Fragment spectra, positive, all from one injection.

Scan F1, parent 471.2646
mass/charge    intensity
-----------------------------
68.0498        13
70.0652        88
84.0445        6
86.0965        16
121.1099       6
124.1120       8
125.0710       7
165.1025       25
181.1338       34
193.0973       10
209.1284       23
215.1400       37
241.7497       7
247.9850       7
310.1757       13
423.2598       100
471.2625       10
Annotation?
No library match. Formula candidates: C22H39N4O5S+, score 0.32. Precursor loses CH4S to 423.2598. Low-mass fragments fit 165.1025 C9H13N2O+, 125.0710 C6H9N2O+, 124.1120 C8H14N+, 86.0965 C5H12N+, 84.0445 C4H6NO+, 70.0652 C4H8N+, 68.0498 C4H6N+. Often a marker: 86.0965 (leucine or isoleucine immonium), 70.0652 (proline immonium); isomers are possible. It comes off at 4.9 min.

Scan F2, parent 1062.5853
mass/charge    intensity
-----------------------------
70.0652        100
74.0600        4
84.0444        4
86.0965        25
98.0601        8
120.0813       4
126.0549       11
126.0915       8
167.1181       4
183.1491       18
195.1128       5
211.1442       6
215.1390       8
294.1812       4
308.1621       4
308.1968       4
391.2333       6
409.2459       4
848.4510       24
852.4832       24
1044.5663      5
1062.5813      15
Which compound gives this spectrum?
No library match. Formula: undetermined. Low-mass fragments fit 126.0915 C7H12NO+, 126.0549 C6H8NO2+, 98.0601 C5H8NO+, 86.0965 C5H12N+, 70.0652 C4H8N+. Often a marker: 86.0965 (leucine or isoleucine immonium), 70.0652 (proline immonium); isomers are possible. It comes off at 4.9 min.

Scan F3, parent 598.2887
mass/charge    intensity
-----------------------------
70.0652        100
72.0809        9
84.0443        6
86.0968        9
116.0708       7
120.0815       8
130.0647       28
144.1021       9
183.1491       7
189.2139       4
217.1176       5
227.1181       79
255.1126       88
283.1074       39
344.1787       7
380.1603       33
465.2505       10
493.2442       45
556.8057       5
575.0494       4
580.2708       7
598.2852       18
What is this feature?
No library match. Formula: undetermined. Low-mass fragments fit 144.1021 C7H14NO2+, 130.0647 C9H8N+, 120.0815 C8H10N+, 116.0708 C5H10NO2+, 86.0968 C5H12N+, 84.0443 C4H6NO+, 72.0809 C4H10N+, 70.0652 C4H8N+. Often a marker: 130.0647 (indole methylene), 70.0652 (proline immonium); isomers are possible. It comes off at 5.0 min.

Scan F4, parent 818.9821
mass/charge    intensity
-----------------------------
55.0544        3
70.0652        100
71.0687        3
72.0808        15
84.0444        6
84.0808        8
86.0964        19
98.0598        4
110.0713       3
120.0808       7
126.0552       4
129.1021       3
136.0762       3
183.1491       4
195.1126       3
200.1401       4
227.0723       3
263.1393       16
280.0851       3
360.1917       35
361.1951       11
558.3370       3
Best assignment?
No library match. Formula: undetermined. Low-mass fragments fit 120.0808 C8H10N+, 86.0964 C5H12N+, 84.0808 C5H10N+, 84.0444 C4H6NO+, 72.0808 C4H10N+, 70.0652 C4H8N+. Often a marker: 86.0964 (leucine or isoleucine immonium), 70.0652 (proline immonium); isomers are possible. It comes off at 5.2 min.

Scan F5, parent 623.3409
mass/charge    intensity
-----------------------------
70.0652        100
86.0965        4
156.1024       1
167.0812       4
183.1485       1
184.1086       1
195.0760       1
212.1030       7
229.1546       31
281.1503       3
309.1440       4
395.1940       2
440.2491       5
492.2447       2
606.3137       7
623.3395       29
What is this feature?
Ion C29H47N6O9+, likely [M+H]+ of C29H46N6O9; structure open. Estimated probability 0.74. It comes off at 5.1 min.
Peak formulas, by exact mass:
70.0652 = C4H8N+
167.0812 = C8H11N2O2+
212.1030 = C9H14N3O3+
229.1546 = C11H21N2O3+
440.2491 = C20H34N5O6+
606.3137 = C29H44N5O9+ (NH3 lost)
623.3395 = C29H47N6O9+ (precursor)

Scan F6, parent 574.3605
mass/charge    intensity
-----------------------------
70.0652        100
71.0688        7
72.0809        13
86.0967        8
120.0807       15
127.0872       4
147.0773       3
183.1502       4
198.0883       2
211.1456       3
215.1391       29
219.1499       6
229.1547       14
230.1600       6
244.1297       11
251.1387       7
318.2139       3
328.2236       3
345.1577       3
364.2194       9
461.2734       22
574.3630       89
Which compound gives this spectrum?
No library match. Formula: undetermined. Low-mass fragments fit 120.0807 C8H10N+, 86.0967 C5H12N+, 72.0809 C4H10N+, 70.0652 C4H8N+. Often a marker: 120.0807 (phenylalanine immonium), 70.0652 (proline immonium); isomers are possible. It comes off at 4.9 min.

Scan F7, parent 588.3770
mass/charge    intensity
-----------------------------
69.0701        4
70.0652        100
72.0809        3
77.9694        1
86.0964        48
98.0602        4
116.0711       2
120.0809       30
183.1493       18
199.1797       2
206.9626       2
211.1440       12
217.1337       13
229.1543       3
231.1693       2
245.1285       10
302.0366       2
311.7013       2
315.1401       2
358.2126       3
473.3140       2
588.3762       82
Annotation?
[M+H]+ of C31H49N5O6; a weak lead is CCC(C)C(NC(=O)C1CCCN1C(=O)C(N)Cc1ccccc1)C(=O)NC(CC(C)C)C(=O)NC(C(=O)O)C(C)C or something close to it. Class: Polypeptides. Estimated probability 0.53. It comes off at 5.0 min.
Chance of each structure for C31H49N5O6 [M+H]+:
CCC(C)C(NC(=O)C(NC(=O)C1CCCN1C(=O)C(N)Cc1ccccc1)C(C)CC)C(=O)NC(C(=O)O)C(C)C: 0.30
CCC(C)C(NC(=O)C1CCCN1C(=O)C(N)Cc1ccccc1)C(=O)NC(CC(C)C)C(=O)NC(C(=O)O)C(C)C: 0.08
none of these: 0.62
Peak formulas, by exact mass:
70.0652 = C4H8N+
86.0964 = C5H12N+
120.0809 = C8H10N+
183.1493 = C10H19N2O+
211.1440 = C11H19N2O2+
217.1337 = C13H17N2O+
245.1285 = C14H17N2O2+
588.3762 = C31H50N5O6+ (precursor)

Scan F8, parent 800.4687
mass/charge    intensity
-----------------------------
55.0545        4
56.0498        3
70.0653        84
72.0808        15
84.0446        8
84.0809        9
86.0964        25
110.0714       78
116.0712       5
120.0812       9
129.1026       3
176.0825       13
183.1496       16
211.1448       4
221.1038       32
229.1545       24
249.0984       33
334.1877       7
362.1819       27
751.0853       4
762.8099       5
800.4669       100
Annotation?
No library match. Formula: undetermined. Low-mass fragments fit 120.0812 C8H10N+, 116.0712 C5H10NO2+, 110.0714 C5H8N3+, 86.0964 C5H12N+, 84.0809 C5H10N+, 84.0446 C4H6NO+, 72.0808 C4H10N+, 70.0653 C4H8N+. Often a marker: 110.0714 (histidine immonium), 86.0964 (leucine or isoleucine immonium), 70.0653 (proline immonium); isomers are possible. It comes off at 5.0 min.

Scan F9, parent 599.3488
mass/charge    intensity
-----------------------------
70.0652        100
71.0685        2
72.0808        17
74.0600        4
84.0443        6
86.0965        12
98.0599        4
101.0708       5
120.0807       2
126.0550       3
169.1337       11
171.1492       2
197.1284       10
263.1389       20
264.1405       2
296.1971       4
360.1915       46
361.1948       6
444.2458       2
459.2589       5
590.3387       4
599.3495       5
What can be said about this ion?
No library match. Formula: undetermined. Low-mass fragments fit 169.1337 C9H17N2O+, 86.0965 C5H12N+, 84.0443 C4H6NO+, 72.0808 C4H10N+, 70.0652 C4H8N+. Often a marker: 70.0652 (proline immonium); isomers are possible. It comes off at 4.9 min.

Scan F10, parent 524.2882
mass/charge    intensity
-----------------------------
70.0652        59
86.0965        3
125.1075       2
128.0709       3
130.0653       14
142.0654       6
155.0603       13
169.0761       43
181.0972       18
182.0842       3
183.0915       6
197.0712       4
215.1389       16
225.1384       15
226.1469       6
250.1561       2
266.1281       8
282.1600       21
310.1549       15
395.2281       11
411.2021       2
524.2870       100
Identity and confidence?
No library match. Formula: undetermined. Low-mass fragments fit 142.0654 C10H8N+, 130.0653 C9H8N+, 86.0965 C5H12N+, 70.0652 C4H8N+. Often a marker: 130.0653 (indole methylene), 70.0652 (proline immonium); isomers are possible. It comes off at 5.0 min.

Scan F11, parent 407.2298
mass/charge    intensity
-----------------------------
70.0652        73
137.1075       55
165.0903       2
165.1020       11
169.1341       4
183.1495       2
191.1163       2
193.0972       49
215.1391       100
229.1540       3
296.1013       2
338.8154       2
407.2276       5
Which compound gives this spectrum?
Ion C20H31N4O5+, likely [M+H]+ of C20H30N4O5; structure open. Estimated probability 0.84. It comes off at 5.0 min.
Peak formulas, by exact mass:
70.0652 = C4H8N+
137.1075 = C8H13N2+
165.1020 = C9H13N2O+
193.0972 = C10H13N2O2+
215.1391 = C10H19N2O3+
407.2276 = C20H31N4O5+ (precursor)

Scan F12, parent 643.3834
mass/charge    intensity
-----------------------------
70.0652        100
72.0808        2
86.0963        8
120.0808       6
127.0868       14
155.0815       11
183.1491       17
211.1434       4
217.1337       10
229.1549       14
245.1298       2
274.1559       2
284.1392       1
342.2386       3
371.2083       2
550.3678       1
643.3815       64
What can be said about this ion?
[M+H]+ of C33H50N6O7; a weak lead is CCC(C)C(NC(=O)C1CCCN1C(=O)C(Cc1ccccc1)NC(=O)C1CCCN1C(=O)CN)C(=O)NC(CC(C)C)C(=O)O or something close to it. Class: Polypeptides. Estimated probability 0.51. It comes off at 5.0 min.
Chance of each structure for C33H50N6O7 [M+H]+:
CCC(C)C(NC(=O)C1CCCN1C(=O)C(Cc1ccccc1)NC(=O)C1CCCN1C(=O)CN)C(=O)NC(CC(C)C)C(=O)O: 0.19
CCC(C)C(NC(=O)C(NC(=O)C1CCCN1C(=O)C(Cc1ccccc1)NC(=O)C1CCCN1C(=O)CN)C(C)CC)C(=O)O: 0.12
none of these: 0.69
Peak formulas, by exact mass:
70.0652 = C4H8N+
86.0963 = C5H12N+
120.0808 = C8H10N+
127.0868 = C6H11N2O+
155.0815 = C7H11N2O2+
183.1491 = C10H19N2O+
211.1434 = C11H19N2O2+
217.1337 = C13H17N2O+
229.1549 = C11H21N2O3+
643.3815 = C33H51N6O7+ (precursor)

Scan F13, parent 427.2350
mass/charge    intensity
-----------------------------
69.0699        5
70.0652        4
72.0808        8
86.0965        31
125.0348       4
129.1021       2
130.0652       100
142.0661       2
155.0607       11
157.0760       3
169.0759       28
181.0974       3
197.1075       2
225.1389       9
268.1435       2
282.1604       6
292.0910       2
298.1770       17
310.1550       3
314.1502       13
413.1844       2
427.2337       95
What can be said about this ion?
Ion formula probably C23H31N4O4+. Estimated probability 0.51. It comes off at 5.0 min.
Peak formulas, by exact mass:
69.0699 = C5H9+
70.0652 = C4H8N+
72.0808 = C4H10N+
86.0965 = C5H12N+
125.0348 = C5H5N2O2+
130.0652 = C9H8N+
155.0607 = C10H7N2+
169.0759 = C11H9N2+
225.1389 = C15H17N2+
282.1604 = C17H20N3O+
298.1770 = C14H24N3O4+
314.1502 = C17H20N3O3+
427.2337 = C23H31N4O4+ (precursor)

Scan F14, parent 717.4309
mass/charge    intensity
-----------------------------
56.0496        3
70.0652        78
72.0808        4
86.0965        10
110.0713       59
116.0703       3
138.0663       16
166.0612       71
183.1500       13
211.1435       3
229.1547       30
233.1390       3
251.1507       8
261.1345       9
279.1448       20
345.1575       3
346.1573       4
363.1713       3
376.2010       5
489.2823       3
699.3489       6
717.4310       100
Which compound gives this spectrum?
Ion C35H57N8O8+, likely [M+H]+ of C35H56N8O8; structure open. Estimated probability 0.86. It comes off at 5.1 min.
Peak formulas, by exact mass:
70.0652 = C4H8N+
72.0808 = C4H10N+
86.0965 = C5H12N+
110.0713 = C5H8N3+
138.0663 = C6H8N3O+
166.0612 = C7H8N3O2+
183.1500 = C10H19N2O+
229.1547 = C11H21N2O3+
251.1507 = C12H19N4O2+
376.2010 = C23H26N3O2+
717.4310 = C35H57N8O8+ (precursor)

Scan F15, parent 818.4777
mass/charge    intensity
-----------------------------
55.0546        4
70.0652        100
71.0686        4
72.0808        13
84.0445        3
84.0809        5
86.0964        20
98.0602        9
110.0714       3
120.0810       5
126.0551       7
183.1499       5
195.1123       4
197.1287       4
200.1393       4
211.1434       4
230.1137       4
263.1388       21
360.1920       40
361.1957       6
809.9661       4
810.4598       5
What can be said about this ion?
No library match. Formula: undetermined. Low-mass fragments fit 126.0551 C6H8NO2+, 98.0602 C5H8NO+, 86.0964 C5H12N+, 72.0808 C4H10N+, 70.0652 C4H8N+. Often a marker: 86.0964 (leucine or isoleucine immonium), 70.0652 (proline immonium); isomers are possible. It comes off at 5.1 min.

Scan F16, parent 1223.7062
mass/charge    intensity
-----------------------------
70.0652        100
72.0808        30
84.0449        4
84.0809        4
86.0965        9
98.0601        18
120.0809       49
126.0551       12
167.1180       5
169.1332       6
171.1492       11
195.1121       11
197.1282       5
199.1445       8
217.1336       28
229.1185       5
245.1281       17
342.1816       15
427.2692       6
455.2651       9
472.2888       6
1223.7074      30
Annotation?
Ion formula probably C60H95N12O15+. Estimated probability 0.53. It comes off at 5.0 min.
Peak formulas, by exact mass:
70.0652 = C4H8N+
72.0808 = C4H10N+
84.0449 = C4H6NO+
84.0809 = C5H10N+
86.0965 = C5H12N+
98.0601 = C5H8NO+
120.0809 = C8H10N+
126.0551 = C6H8NO2+
167.1180 = C9H15N2O+
169.1332 = C9H17N2O+
171.1492 = C9H19N2O+
195.1121 = C10H15N2O2+
197.1282 = C10H17N2O2+
199.1445 = C10H19N2O2+
217.1336 = C13H17N2O+
229.1185 = C10H17N2O4+
245.1281 = C14H17N2O2+
342.1816 = C19H24N3O3+
1223.7074 = C60H95N12O15+ (precursor)

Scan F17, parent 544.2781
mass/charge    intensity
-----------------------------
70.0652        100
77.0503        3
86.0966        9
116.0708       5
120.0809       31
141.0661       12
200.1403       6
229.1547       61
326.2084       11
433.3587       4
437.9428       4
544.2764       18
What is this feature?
Ion C27H38N5O7+, likely [M+H]+ of C27H37N5O7; structure open. Estimated probability 0.88. It comes off at 5.1 min.
Peak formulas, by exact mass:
70.0652 = C4H8N+
86.0966 = C5H12N+
116.0708 = C5H10NO2+
120.0809 = C8H10N+
141.0661 = C6H9N2O2+
200.1403 = C9H18N3O2+
229.1547 = C11H21N2O3+
326.2084 = C16H28N3O4+
544.2764 = C27H38N5O7+ (precursor)

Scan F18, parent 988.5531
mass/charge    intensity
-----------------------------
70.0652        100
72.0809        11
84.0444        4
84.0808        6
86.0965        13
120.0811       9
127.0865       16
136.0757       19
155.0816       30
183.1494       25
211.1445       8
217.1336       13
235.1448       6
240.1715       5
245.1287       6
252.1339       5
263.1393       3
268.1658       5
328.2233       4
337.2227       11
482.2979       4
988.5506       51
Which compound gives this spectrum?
Ion formula probably C51H74N9O11+. Estimated probability 0.56. It comes off at 5.0 min.
Peak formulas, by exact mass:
70.0652 = C4H8N+
72.0809 = C4H10N+
84.0808 = C5H10N+
86.0965 = C5H12N+
120.0811 = C8H10N+
127.0865 = C6H11N2O+
136.0757 = C8H10NO+
155.0816 = C7H11N2O2+
183.1494 = C10H19N2O+
211.1445 = C11H19N2O2+
217.1336 = C13H17N2O+
235.1448 = C13H19N2O2+
240.1715 = C12H22N3O2+
245.1287 = C14H17N2O2+
252.1339 = C12H18N3O3+
268.1658 = C13H22N3O3+
988.5506 = C51H74N9O11+ (precursor)

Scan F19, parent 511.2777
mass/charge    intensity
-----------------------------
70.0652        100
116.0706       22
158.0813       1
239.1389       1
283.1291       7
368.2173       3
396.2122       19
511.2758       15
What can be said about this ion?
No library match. Formula candidates: C24H39N4O8+, score 0.16. Low-mass fragments fit 116.0706 C5H10NO2+, 70.0652 C4H8N+. Often a marker: 70.0652 (proline immonium); isomers are possible. It comes off at 4.9 min.

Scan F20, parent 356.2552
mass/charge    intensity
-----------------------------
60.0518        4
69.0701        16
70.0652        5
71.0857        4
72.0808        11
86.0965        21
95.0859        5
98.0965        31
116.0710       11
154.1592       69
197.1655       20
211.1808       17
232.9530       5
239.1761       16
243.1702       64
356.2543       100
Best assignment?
Ion C18H34N3O4+, likely [M+H]+ of C18H33N3O4; structure open. Estimated probability 0.80. It comes off at 5.0 min.
Peak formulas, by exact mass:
69.0701 = C5H9+
70.0652 = C4H8N+
71.0857 = C5H11+
72.0808 = C4H10N+
86.0965 = C5H12N+
95.0859 = C7H11+
98.0965 = C6H12N+
116.0710 = C5H10NO2+
154.1592 = C10H20N+
197.1655 = C11H21N2O+
211.1808 = C12H23N2O+
239.1761 = C13H23N2O2+
243.1702 = C12H23N2O3+
356.2543 = C18H34N3O4+ (precursor)

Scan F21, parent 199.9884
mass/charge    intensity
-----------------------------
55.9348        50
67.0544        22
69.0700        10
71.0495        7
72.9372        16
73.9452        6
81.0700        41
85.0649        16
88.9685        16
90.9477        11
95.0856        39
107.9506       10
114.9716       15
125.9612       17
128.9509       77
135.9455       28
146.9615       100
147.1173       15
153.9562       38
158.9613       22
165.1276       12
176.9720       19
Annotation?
Reads as inorganic or metal-containing ion. Estimated probability 0.80. It comes off at 5.2 min.

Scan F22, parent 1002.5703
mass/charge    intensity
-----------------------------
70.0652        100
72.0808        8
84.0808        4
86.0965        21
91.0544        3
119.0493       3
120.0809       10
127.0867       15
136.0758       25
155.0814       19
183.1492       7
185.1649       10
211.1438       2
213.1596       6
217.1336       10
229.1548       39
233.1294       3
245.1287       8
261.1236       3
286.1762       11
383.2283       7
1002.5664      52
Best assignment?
Ion formula probably C52H76N9O11+. Estimated probability 0.78. It comes off at 5.0 min.
Peak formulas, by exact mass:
70.0652 = C4H8N+
72.0808 = C4H10N+
86.0965 = C5H12N+
120.0809 = C8H10N+
127.0867 = C6H11N2O+
136.0758 = C8H10NO+
155.0814 = C7H11N2O2+
183.1492 = C10H19N2O+
185.1649 = C10H21N2O+
213.1596 = C11H21N2O2+
217.1336 = C13H17N2O+
229.1548 = C11H21N2O3+
245.1287 = C14H17N2O2+
286.1762 = C13H24N3O4+
1002.5664 = C52H76N9O11+ (precursor)

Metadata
Organism: Pseudomonas aeruginosa
Instrument: Q Exactive
Study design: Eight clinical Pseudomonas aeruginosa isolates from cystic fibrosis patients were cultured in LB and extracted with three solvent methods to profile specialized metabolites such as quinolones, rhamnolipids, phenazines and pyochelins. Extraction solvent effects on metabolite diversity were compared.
Run details: strain: isolate VVP68; material: culture; health: cystic fibrosis clinical isolate; extract: methanol; medium: Lysogeny Broth (LB)
Project: P aeruginosa specialized metabolome
Keywords: cystic fibrosis, pseudomonas
MassIVE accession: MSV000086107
